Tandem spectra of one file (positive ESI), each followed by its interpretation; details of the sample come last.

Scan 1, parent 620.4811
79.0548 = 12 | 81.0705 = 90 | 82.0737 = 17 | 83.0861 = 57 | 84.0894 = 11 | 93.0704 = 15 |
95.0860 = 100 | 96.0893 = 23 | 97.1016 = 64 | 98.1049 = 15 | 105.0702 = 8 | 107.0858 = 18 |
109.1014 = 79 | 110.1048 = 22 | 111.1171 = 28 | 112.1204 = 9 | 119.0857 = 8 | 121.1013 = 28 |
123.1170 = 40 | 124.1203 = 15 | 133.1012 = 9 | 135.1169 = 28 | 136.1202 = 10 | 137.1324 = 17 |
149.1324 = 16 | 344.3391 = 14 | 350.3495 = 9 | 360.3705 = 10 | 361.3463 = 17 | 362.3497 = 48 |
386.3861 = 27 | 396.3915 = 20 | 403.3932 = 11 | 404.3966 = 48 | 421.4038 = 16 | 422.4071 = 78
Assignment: Ion C34H67O9+, likely [M+H]+ of C34H66O9; structure open. What was isolated is the M+1 isotope of that ion. Eluted at 646 s.

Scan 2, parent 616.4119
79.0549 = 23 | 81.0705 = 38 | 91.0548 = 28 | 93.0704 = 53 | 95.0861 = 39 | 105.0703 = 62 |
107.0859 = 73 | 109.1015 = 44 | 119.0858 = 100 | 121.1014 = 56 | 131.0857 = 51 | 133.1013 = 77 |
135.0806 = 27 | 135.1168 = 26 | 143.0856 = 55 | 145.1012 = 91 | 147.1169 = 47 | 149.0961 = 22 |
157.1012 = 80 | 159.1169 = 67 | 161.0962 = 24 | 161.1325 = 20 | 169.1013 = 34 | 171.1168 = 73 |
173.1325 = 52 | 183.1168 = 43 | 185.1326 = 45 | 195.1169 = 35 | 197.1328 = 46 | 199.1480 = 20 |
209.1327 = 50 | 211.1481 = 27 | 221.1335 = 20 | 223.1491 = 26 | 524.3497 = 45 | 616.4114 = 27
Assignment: Formula candidates: C36H59NO5P+ (100% of fragment height). By mass alone: 173.1325 C13H17+, 171.1168 C13H15+, 169.1013 C13H13+, 161.1325 C12H17+, 159.1169 C12H15+, 157.1012 C12H13+, 149.0961 C10H13O+, 147.1169 C11H15+, 145.1012 C11H13+, 143.0856 C11H11+, 135.1168 C10H15+, 135.0806 C9H11O+, 133.1013 C10H13+, 131.0857 C10H11+, 121.1014 C9H13+, 119.0858 C9H11+, 109.1015 C8H13+, 107.0859 C8H11+, 105.0703 C8H9+, 95.0861 C7H11+, 93.0704 C7H9+, 91.0548 C7H7+, 81.0705 C6H9+, 79.0549 C6H7+. Eluted at 640 s.

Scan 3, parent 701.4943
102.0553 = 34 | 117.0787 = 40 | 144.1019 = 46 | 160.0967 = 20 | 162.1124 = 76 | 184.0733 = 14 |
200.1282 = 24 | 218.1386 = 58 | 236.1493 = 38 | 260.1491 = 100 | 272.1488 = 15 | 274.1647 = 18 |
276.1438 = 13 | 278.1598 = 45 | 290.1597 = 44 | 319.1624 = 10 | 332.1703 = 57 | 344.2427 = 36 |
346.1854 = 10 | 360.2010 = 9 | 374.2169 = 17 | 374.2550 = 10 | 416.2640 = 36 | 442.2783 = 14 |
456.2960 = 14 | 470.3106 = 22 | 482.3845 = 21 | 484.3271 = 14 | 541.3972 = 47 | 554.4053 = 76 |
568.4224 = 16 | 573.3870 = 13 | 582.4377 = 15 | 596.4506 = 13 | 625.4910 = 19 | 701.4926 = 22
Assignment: Formula candidates: C37H69N2O10+ (100% of fragment height). By mass alone: 162.1124 C7H16NO3+, 144.1019 C7H14NO2+, 102.0553 C4H8NO2+. Eluted at 644 s.

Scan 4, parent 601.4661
79.0548 = 16 <C6H7+> | 81.0705 = 45 <C6H9+> | 83.0861 = 18 <C6H11+> | 91.0547 = 18 <C7H7+> | 93.0703 = 50 <C7H9+> | 95.0860 = 41 <C7H11+> |
105.0702 = 47 <C8H9+> | 107.0859 = 44 <C8H11+> | 109.1015 = 48 <C8H13+> | 117.0700 = 13 <C9H9+> | 119.0857 = 59 <C9H11+> | 121.1013 = 100 <C9H13+> |
123.1170 = 16 <C9H15+> | 131.0856 = 28 <C10H11+> | 133.1012 = 49 <C10H13+> | 135.1168 = 40 <C10H15+> | 143.0856 = 25 <C11H11+> | 145.1011 = 53 <C11H13+> |
147.1168 = 19 <C11H15+> | 157.1012 = 36 <C12H13+> | 159.1168 = 35 <C12H15+> | 169.1011 = 22 <C13H13+> | 171.1167 = 21 <C13H15+> | 173.1324 = 18 <C13H17+> |
175.1481 = 14 <C13H19+> | 181.1011 = 13 <C14H13+> | 183.1168 = 22 <C14H15+> | 185.1325 = 12 <C14H17+> | 187.1480 = 12 <C14H19+> | 195.1168 = 18 <C15H15+> |
197.1325 = 18 <C15H17+> | 207.1170 = 12 <C16H15+> | 209.1323 = 15 <C16H17+> | 211.1479 = 13 <C16H19+> | 221.1322 = 11 <C17H17+> | 221.1538 = 11 <C14H21O2+>
Assignment: Best ion formula, uncertain: C34H65O8+. Another ion of the same compound would help confirm this. Eluted at 646 s.

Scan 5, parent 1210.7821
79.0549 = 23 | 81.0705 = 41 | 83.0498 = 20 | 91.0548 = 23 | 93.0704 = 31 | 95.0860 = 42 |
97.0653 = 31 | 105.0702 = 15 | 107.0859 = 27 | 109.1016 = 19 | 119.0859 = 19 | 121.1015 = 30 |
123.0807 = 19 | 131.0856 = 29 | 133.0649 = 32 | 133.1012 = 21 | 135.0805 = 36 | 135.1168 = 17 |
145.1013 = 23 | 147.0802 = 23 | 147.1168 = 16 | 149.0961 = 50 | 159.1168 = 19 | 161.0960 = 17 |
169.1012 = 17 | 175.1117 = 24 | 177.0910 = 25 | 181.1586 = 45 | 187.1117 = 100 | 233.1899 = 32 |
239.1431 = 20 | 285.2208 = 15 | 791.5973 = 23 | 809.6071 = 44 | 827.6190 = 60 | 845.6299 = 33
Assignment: By mass alone: 169.1012 C13H13+, 159.1168 C12H15+, 149.0961 C10H13O+, 147.1168 C11H15+, 145.1013 C11H13+, 135.1168 C10H15+, 135.0805 C9H11O+, 133.1012 C10H13+, 131.0856 C10H11+, 123.0807 C8H11O+, 121.1015 C9H13+, 119.0859 C9H11+, 109.1016 C8H13+, 107.0859 C8H11+, 105.0702 C8H9+, 97.0653 C6H9O+, 95.0860 C7H11+, 93.0704 C7H9+, 91.0548 C7H7+, 83.0498 C5H7O+, 81.0705 C6H9+, 79.0549 C6H7+. Eluted at 627 s.

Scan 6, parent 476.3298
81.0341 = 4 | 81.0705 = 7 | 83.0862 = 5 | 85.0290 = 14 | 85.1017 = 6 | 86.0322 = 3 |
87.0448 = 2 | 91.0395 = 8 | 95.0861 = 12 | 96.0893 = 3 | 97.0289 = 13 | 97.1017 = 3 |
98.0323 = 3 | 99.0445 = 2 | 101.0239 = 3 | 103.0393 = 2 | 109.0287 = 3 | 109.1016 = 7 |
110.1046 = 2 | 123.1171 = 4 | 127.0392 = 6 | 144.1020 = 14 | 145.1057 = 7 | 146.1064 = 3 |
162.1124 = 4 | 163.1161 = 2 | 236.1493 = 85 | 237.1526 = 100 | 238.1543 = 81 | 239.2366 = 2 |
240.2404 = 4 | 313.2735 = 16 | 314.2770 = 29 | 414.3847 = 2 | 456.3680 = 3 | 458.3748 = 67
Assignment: Precursor loses C6H10O5 to 314.2770. By mass alone: 144.1020 C7H14NO2+, 127.0392 C6H7O3+, 109.1016 C8H13+, 97.0289 C5H5O2+, 95.0861 C7H11+, 91.0395 C3H7O3+, 85.1017 C6H13+, 85.0290 C4H5O2+, 83.0862 C6H11+, 81.0705 C6H9+. Eluted at 629 s.

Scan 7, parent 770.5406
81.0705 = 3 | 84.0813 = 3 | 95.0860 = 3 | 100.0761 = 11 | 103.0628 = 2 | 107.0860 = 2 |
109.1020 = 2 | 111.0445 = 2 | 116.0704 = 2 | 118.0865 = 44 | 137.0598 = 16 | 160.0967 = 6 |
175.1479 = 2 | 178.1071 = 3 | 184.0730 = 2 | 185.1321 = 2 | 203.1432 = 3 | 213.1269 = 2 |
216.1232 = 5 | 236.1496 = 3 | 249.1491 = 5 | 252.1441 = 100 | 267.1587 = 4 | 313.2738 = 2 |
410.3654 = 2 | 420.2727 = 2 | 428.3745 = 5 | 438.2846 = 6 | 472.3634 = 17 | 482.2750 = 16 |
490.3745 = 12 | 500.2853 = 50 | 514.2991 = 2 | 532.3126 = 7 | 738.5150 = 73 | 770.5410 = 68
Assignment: Precursor loses CH4O to 738.5150. By mass alone: 118.0865 C5H12NO2+, 100.0761 C5H10NO+. Eluted at 624 s.

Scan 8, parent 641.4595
81.0705 = 4 <C6H9+> | 91.0547 = 4 <C7H7+> | 93.0703 = 5 <C7H9+> | 95.0860 = 4 <C7H11+> | 105.0702 = 7 <C8H9+> | 107.0858 = 9 <C8H11+> |
109.1014 = 4 <C8H13+> | 119.0857 = 9 <C9H11+> | 121.1013 = 9 <C9H13+> | 125.0961 = 3 <C8H13O+> | 131.0855 = 5 <C10H11+> | 133.1012 = 8 <C10H13+> |
143.0854 = 6 <C11H11+> | 145.1011 = 8 <C11H13+> | 147.0804 = 5 <C10H11O+> | 149.0960 = 6 <C10H13O+> | 151.0753 = 5 <C9H11O2+> | 157.1011 = 10 <C12H13+> |
159.1168 = 7 <C12H15+> | 165.0909 = 9 <C10H13O2+> | 169.1010 = 5 <C13H13+> | 171.1167 = 7 <C13H15+> | 173.1324 = 4 <C13H17+> | 183.1168 = 6 <C14H15+> |
185.1324 = 3 <C14H17+> | 195.1168 = 4 <C15H15+> | 197.1325 = 5 <C15H17+> | 203.1430 = 9 <C14H19O+> | 207.1381 = 4 <C13H19O2+> | 209.1328 = 5 <C16H17+> |
215.1429 = 8 <C15H19O+> | 221.1539 = 11 <C14H21O2+> | 223.1478 = 4 <C17H19+> | 549.3570 = 14 | 597.4335 = 21 <C32H62NaO8+ (loss of C2H4O)> | 641.4608 = 100 <precursor>
Assignment: Ion C34H66NaO9+, likely [M+Na]+ of C34H66O9; structure open. Another ion of the same compound would help confirm this. Eluted at 645 s.

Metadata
Source given for the study: environmental samples
Acquired on: Q Exactive
Preparation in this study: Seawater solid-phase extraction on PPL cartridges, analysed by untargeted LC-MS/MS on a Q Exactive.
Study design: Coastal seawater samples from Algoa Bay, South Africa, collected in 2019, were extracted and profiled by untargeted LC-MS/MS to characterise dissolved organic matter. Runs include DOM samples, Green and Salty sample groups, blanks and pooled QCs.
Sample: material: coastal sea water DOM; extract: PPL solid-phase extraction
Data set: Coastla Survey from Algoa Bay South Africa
